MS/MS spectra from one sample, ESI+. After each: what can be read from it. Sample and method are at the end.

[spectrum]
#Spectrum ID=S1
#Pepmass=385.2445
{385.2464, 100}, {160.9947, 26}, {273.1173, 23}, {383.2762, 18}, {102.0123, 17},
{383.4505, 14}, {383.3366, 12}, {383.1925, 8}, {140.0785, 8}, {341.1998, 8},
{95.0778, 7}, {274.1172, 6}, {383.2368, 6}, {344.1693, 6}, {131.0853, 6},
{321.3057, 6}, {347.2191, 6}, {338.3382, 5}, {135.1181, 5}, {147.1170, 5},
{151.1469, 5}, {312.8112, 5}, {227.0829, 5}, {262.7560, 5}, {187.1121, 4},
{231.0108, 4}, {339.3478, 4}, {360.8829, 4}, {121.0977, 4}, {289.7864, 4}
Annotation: Best ion formula, uncertain: C19H37N4S2+. Elutes at 8.5 min.

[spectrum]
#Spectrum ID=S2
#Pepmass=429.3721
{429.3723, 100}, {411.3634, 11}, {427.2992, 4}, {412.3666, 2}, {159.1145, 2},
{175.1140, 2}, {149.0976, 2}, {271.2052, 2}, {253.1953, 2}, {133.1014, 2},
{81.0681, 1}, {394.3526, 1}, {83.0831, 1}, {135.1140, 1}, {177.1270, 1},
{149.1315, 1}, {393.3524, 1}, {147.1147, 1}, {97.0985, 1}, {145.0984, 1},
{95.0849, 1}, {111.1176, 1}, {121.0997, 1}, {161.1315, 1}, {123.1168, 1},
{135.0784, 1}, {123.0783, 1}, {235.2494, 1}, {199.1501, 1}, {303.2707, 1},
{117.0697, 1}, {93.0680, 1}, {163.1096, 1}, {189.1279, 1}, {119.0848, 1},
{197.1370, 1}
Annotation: Composition C29H49O2+; not identified further. A better scan would help confirm this. Elutes at 8.5 min.

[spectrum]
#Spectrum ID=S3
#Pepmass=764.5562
{117.0898, 100} "C6H13O2+", {233.1747, 72} "C12H25O4+", {175.1332, 57} "C9H19O3+", {204.1531, 49}, {291.2168, 27},
{262.1944, 27}, {101.0696, 25}, {349.2640, 25}, {761.5358, 21}, {157.1207, 21} "C9H17O2+",
{483.3563, 21} "C28H52O4P+", {87.0382, 21}, {137.1054, 20}, {166.1304, 17}, {195.1472, 17},
{108.0843, 15}, {762.5255, 15}, {115.0749, 15} "C6H11O2+", {761.4506, 14}, {99.0788, 13} "C6H11O+",
{760.5574, 13}, {234.1717, 13}, {95.0818, 12}, {337.0987, 11}, {599.4663, 11},
{580.4346, 10} "C30H63NO7P+", {367.2632, 9} "C25H35O2+", {133.0851, 9}, {118.0937, 9}, {377.2021, 9},
{421.2611, 9}, {146.1108, 9}, {76.9905, 8}, {379.0684, 8}, {407.3033, 8},
{449.2133, 8}
Annotation: A weak lead: PC 36:4, C44H80NO8P, [M+H-H2O]+. A better scan would help confirm this. Elutes at 8.6 min.

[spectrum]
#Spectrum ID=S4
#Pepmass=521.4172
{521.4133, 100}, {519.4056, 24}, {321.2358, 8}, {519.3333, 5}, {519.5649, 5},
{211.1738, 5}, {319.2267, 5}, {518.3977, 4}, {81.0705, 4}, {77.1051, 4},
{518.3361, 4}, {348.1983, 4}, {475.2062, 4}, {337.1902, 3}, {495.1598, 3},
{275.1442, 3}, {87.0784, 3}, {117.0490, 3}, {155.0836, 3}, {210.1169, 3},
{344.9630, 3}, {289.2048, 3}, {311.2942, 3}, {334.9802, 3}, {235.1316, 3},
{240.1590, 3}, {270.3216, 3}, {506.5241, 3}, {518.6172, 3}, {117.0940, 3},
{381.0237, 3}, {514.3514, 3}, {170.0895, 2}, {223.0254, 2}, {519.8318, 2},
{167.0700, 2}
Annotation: Best ion formula, uncertain: C30H58NaO5+. This ion alone may not settle the call. Elutes at 8.6 min.

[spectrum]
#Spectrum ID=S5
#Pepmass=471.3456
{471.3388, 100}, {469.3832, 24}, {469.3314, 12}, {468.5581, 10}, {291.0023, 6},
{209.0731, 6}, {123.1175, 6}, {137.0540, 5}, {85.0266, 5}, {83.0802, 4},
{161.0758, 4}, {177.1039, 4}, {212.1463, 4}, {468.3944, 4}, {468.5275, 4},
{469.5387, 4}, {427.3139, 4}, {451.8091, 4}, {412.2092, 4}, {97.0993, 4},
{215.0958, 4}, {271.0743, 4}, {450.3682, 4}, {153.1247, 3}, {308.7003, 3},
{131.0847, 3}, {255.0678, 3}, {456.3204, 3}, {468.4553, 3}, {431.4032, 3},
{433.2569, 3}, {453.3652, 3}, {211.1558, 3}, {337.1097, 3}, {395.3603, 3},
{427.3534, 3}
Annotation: Neutral losses: CO2 to 427.3534. Low-mass fragments fit 131.0847 C10H11+, 123.1175 C9H15+. No formula scored well. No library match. Elutes at 8.7 min.

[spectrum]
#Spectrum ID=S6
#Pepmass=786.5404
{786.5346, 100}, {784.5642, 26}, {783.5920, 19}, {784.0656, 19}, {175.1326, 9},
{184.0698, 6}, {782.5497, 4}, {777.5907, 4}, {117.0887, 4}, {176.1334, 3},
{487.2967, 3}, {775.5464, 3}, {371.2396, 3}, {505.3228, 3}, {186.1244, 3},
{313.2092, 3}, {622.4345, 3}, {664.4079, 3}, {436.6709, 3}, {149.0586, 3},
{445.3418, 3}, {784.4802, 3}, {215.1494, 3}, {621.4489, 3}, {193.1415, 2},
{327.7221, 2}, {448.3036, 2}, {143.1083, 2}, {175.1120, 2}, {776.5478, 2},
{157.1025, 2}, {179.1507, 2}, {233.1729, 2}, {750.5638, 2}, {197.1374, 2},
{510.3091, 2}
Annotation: Best ion formula, uncertain: C46H77NO7P+. A better scan would help confirm this. Elutes at 8.5 min.

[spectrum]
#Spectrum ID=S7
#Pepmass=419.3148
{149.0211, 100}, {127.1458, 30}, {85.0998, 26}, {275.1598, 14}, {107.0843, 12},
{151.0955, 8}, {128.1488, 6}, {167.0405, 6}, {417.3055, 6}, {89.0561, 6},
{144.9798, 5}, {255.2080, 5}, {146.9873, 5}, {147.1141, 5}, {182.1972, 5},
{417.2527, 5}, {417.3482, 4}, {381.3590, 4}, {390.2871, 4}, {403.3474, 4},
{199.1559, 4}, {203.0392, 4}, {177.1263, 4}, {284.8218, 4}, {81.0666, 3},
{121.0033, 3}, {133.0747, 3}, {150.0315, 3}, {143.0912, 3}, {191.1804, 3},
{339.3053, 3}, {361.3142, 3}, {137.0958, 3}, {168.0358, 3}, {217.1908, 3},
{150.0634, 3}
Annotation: Likely formula C26H42O4 ([M+H]+, ion C26H43O4+). Some main peaks are unassigned, so the spectrum may be mixed. Elutes at 8.7 min.

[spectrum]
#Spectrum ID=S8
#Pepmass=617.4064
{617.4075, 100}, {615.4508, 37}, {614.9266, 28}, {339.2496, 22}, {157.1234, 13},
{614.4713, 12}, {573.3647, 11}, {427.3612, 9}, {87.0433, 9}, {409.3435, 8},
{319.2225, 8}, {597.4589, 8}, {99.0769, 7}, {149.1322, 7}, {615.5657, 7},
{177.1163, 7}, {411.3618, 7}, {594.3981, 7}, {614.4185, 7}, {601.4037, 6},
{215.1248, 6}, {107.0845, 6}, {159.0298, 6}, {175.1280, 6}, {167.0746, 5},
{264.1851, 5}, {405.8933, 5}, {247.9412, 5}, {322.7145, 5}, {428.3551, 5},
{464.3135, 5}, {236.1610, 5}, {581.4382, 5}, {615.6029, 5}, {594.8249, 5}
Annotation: Best ion formula, uncertain: C36H57O8+. A better scan would help confirm this. Elutes at 8.5 min.

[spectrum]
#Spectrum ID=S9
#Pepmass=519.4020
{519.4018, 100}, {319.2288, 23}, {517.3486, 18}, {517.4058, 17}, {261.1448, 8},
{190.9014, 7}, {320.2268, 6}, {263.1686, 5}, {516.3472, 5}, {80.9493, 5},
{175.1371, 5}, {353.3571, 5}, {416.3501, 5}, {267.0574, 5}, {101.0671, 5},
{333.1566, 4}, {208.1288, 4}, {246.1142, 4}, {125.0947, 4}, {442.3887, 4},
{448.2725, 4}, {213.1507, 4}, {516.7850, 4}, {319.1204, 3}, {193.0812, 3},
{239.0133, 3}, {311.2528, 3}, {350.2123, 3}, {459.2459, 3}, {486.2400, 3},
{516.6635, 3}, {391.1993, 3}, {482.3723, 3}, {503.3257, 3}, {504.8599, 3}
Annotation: Best ion formula, uncertain: C32H55O5+. A better scan would help confirm this. Elutes at 8.6 min.

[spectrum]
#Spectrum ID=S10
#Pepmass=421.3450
{421.3469, 100} "C30H45O+ (precursor)", {217.1586, 81} "C15H21O+", {149.0233, 27}, {127.1469, 21} "C9H19+", {218.1588, 21},
{173.1336, 19}, {175.1420, 18}, {174.1356, 17}, {191.1798, 17} "C14H23+", {85.1007, 12} "C6H13+",
{403.3396, 11}, {187.1487, 10} "C14H19+", {81.0676, 10}, {171.1147, 10}, {177.1629, 9} "C13H21+",
{159.1157, 8} "C12H15+", {365.1253, 8}, {95.0843, 8} "C7H11+", {193.1609, 8}, {270.2230, 7},
{419.2431, 6}, {192.1893, 6}, {199.1257, 6}, {251.1013, 6}, {257.1867, 6},
{321.1367, 6}, {135.1140, 6}, {184.1191, 6}, {314.1863, 6}, {121.1049, 5},
{227.1833, 5}, {243.1773, 5}, {313.2581, 5}, {377.3321, 5}, {305.2272, 5} "C23H29+",
{117.0560, 5}
Annotation: Best ion formula, uncertain: C30H45O+. Elutes at 8.6 min.

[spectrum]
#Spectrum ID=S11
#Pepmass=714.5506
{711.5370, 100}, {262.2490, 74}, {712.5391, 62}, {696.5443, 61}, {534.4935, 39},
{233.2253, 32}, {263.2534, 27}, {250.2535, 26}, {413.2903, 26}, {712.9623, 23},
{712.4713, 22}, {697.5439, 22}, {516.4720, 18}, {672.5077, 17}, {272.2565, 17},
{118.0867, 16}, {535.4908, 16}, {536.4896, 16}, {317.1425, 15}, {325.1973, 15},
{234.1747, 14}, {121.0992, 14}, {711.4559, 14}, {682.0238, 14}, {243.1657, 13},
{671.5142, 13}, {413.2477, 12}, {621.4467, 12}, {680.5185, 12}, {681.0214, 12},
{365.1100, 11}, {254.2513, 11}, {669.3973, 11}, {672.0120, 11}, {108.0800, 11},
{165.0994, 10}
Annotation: Composition C40H76NO9+; not identified further. A better scan would help confirm this. Elutes at 8.5 min.

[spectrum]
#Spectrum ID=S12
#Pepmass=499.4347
{281.2466, 100} "C18H33O2+", {263.2374, 60} "C18H31O+", {496.5757, 59}, {299.2588, 55} "C18H35O3+", {83.0842, 35} "C6H11+",
{97.1014, 28} "C7H13+", {155.1434, 27} "C10H19O+", {461.3383, 26}, {245.2264, 23} "C18H29+", {497.4115, 23},
{95.0831, 21}, {482.4391, 21}, {339.2816, 16}, {496.1327, 15}, {151.1087, 15},
{462.3391, 15}, {111.1123, 14}, {81.0686, 13} "C6H9+", {139.1121, 13} "C9H15O+", {132.0795, 12},
{179.1850, 12}, {185.1524, 12} "C11H21O2+", {479.4497, 12}, {147.1165, 12} "C11H15+", {440.2011, 11},
{457.2968, 11}, {481.4238, 11} "C30H57O4+ (loss of H2O)", {107.0861, 11} "C8H11+", {123.1188, 11}, {495.5906, 11},
{496.3976, 11}, {137.0920, 10}, {497.2704, 10}, {339.1293, 10}, {457.2523, 10},
{140.1123, 10}
Annotation: Best ion formula, uncertain: C30H59O5+. Elutes at 8.6 min.

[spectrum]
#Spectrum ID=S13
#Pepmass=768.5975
{117.0904, 100} "C6H13O2+", {175.1296, 86}, {260.2374, 77} "C18H30N+", {750.5899, 49} "C44H80NO8+ (loss of H2O)", {765.5145, 44},
{588.5292, 38}, {233.1731, 32} "C12H25O4+", {337.0984, 29}, {137.1054, 27}, {99.0795, 26} "C6H11O+",
{87.0446, 23} "C4H7O2+", {751.5848, 21}, {589.5305, 20} "C42H69O+", {118.0939, 20}, {176.1370, 19},
{338.1151, 18}, {570.5143, 16} "C42H66+•", {766.5173, 16}, {189.1104, 14} "C9H17O4+", {500.3647, 14},
{299.7516, 14}, {350.2635, 14}, {365.1372, 14}, {435.2262, 13}, {349.2617, 13} "C21H35NO3+•",
{261.2335, 13}, {766.5690, 12}, {181.1244, 12}, {607.4880, 12} "C37H67O6+", {309.2426, 11} "C19H33O3+",
{355.2946, 11}, {361.0493, 11}, {199.1470, 11} "C15H19+", {249.2383, 11}, {260.1813, 11},
{186.1256, 10} "C13H16N+"
Annotation: Likely the lipid HexCer 38:3;O3 (C44H81NO9, [M+H]+). Elutes at 8.6 min.

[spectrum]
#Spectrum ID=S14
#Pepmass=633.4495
{633.4479, 100} "C39H62NaO5+ (precursor)", {211.0944, 16}, {631.4011, 6}, {631.4517, 6}, {445.3457, 6},
{630.4700, 4}, {423.3564, 3} "C28H48NaO+", {631.4941, 3}, {365.1369, 2} "C20H22NaO5+", {293.0379, 2},
{99.0799, 2} "C6H11O+", {575.3997, 2}, {409.3451, 2}, {464.3647, 2} "C32H48O2+•", {436.4141, 2},
{446.3580, 2}, {630.5302, 2}, {577.0195, 2}, {206.1663, 2} "C14H22O+•", {127.1108, 2} "C8H15O+",
{456.1054, 2}, {87.0436, 1} "C4H7O2+", {375.2361, 1}, {609.6830, 1}, {630.9247, 1},
{299.1425, 1} "C22H19O+", {371.2947, 1} "C25H39O2+", {448.3118, 1}, {629.4608, 1}, {261.1628, 1} "C20H21+",
{380.3349, 1}, {446.3148, 1}, {602.4417, 1}, {125.0920, 1} "C6H14NaO+", {595.4776, 1},
{496.5310, 1}
Annotation: Likely formula C39H62O5 ([M+Na]+, ion C39H62NaO5+). This ion alone may not settle the call. Elutes at 8.7 min.

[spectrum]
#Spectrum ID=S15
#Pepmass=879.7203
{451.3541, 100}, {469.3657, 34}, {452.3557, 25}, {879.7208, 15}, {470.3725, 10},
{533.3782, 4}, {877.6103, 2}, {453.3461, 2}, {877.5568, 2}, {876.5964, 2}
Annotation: Best ion formula, uncertain: C58H96NaO4+. Class: Steroids and steroid derivatives. Elutes at 8.5 min.

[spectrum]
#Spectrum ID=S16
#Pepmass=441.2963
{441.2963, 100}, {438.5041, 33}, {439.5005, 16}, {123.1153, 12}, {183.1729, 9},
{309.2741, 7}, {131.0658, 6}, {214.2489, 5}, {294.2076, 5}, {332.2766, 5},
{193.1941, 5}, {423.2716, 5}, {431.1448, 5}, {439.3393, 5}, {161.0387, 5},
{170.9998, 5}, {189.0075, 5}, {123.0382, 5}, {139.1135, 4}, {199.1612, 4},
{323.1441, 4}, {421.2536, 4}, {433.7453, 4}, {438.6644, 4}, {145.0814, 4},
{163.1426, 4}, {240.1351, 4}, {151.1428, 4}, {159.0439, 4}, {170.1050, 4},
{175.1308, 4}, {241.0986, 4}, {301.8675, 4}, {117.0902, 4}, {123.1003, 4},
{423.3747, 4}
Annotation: Best ion formula, uncertain: C26H42NaO4+. A better scan would help confirm this. Elutes at 8.7 min.

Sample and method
Species: Homo sapiens
Acquired on: maXis
Study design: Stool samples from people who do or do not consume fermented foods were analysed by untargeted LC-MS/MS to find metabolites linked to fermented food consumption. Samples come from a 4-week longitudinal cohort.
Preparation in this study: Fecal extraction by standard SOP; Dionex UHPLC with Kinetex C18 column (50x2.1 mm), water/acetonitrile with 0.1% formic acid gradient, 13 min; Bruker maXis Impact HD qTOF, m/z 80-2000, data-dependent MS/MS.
Material: feces
Project: Danone fermentation study
Keywords: fecal, fermentation, fermented foods
